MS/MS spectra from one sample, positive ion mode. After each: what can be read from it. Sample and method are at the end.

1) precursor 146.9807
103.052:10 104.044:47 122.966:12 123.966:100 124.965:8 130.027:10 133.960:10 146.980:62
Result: Reads as inorganic or metal-containing ion. Retention 9.1 min.

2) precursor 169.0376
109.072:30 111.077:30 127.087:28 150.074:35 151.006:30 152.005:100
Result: Ion formula probably C5H6N5S+. The selected precursor is its M+1 isotope peak. Retention 9.1 min.

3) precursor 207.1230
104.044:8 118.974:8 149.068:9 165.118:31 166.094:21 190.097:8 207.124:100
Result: Ion formula C10H15N4O+; adduct and structure open. A better scan would help confirm this. Retention 9.4 min.

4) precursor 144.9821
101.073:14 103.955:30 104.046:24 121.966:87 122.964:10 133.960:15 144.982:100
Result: Reads as inorganic or metal-containing ion. Retention 9.4 min.

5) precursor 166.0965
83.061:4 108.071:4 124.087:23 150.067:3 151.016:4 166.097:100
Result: Mass differences fit C2H2O to 124.087. Fragments with one fitting formula: 83.061 C4H7N2+. Retention 9.4 min.

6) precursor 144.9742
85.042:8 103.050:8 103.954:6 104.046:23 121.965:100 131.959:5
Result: Reads as inorganic or metal-containing ion. Retention 9.7 min.

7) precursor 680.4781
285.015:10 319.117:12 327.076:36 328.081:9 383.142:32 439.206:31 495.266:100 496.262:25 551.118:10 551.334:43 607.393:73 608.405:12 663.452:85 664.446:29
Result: Ion formula probably C42H67NO4P+. Retention 9.8 min.
Peaks:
- 327.076: C18H16O4P+
- 383.142: C22H24O4P+
- 495.266: C30H40O4P+
- 496.262: C29H39NO4P+
- 607.393: C38H56O4P+
- 663.452: C42H64O4P+
- 664.446: C41H63NO4P+

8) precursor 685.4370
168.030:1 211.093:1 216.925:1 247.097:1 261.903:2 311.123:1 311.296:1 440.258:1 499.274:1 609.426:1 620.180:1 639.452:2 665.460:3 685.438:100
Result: Ion formula probably C42H63NaO4P+. Another ion of the same compound would help confirm this. Retention 9.9 min.

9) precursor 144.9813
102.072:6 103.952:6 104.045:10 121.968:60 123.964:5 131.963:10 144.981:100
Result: Ion formula probably C2H7ClO3P+. A better scan would help confirm this. Retention 9.9 min.

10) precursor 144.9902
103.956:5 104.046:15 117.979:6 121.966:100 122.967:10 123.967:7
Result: Reads as inorganic or metal-containing ion. A better scan would help confirm this. Retention 10.0 min.

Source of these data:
Sample origin: Homo sapiens
Mass spectrometer: maXis
Preparation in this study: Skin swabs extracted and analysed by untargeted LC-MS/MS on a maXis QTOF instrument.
Sample: material: skin swab; clinical group: healthy
Title: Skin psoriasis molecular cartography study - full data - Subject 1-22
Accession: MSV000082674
